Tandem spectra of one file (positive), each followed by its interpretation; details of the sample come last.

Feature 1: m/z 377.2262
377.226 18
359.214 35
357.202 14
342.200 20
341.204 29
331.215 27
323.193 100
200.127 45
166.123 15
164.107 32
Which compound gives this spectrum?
Ion C17H33N2O7+, likely [M+H]+ of C17H32N2O7; structure open. This scan alone may not settle the call. Confidence 0.74. RT = 118 s.
Peak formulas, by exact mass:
  164.107 C10H14NO+
  166.123 C10H16NO+
  200.127 C10H18NO3+
  323.193 C17H27N2O4+ (loss of 3 H2O)
  341.204 C17H29N2O5+ (loss of 2 H2O)
  359.214 C17H31N2O6+ (loss of H2O)
  377.226 C17H33N2O7+ (precursor)

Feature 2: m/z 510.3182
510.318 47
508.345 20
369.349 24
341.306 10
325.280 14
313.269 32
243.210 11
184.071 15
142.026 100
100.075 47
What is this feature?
Ion formula probably C24H49NO8P+. This scan alone may not settle the call. Confidence 0.77. RT = 359 s.
Possible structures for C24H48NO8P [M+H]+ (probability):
  CCCCCCCCCCCCCCCC(=O)OCC(O)COP(=O)(O)OCCNC(=O)CC 28%
  none of these 72%
Peak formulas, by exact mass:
  100.075 C5H10NO+
  142.026 C2H9NO4P+
  184.071 C5H15NO4P+
  243.210 C18H27+
  341.306 C21H41O3+
  510.318 C24H49NO8P+ (precursor)

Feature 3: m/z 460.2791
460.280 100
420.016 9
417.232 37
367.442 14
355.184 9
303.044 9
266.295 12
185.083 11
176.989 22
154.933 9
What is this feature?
Ion formula probably C21H44NNaO6P+. This scan alone may not settle the call. RT = 368 s

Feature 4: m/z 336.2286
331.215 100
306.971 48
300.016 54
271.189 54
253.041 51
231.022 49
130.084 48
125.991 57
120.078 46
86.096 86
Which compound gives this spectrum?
Fragments with one fitting formula: 86.096 C5H12N+. Possible markers: 86.096 (leucine or isoleucine immonium). RT = 168 s

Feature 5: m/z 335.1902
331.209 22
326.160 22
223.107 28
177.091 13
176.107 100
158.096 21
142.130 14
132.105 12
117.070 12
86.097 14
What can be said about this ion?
Fragments with one fitting formula: 158.096 C11H12N+, 117.070 C9H9+, 86.097 C5H12N+. RT = 171 s

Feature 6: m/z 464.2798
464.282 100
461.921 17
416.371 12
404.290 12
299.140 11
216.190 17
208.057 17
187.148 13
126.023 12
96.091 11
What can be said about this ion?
Ion formula probably C26H42NO4S+. This scan alone may not settle the call. RT = 220 s

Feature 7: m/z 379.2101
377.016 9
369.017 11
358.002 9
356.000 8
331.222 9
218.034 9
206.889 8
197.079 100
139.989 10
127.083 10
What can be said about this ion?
[M+H]+ of C21H30O6; best candidate, uncertain: CCCCCCCCCC(=CC1=C(C)C(=O)C(OC)=C(OC)C1=O)C(=O)O. This scan alone may not settle the call. Confidence 0.52. RT = 242 s.
Possible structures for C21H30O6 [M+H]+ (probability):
  CCCCCCCCCC(=CC1=C(C)C(=O)C(OC)=C(OC)C1=O)C(=O)O 52%
  none of these 48%
Peak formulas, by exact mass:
  197.079 C10H13O4+

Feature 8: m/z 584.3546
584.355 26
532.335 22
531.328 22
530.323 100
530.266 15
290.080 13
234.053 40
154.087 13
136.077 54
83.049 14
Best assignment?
Neutral losses: 3 H2O to 530.323. Fragments with one fitting formula: 154.087 C8H12NO2+. RT = 363 s

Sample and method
Organism: Homo sapiens
Mass spectrometer: impact
Sample metadata: extract: ethanol-water (9:1); time: day 0; method: C18 reverse phase, ESI positive, Maxis Impact HD; material: feces; clinical group: healthy
Study: Malawi Legume Study
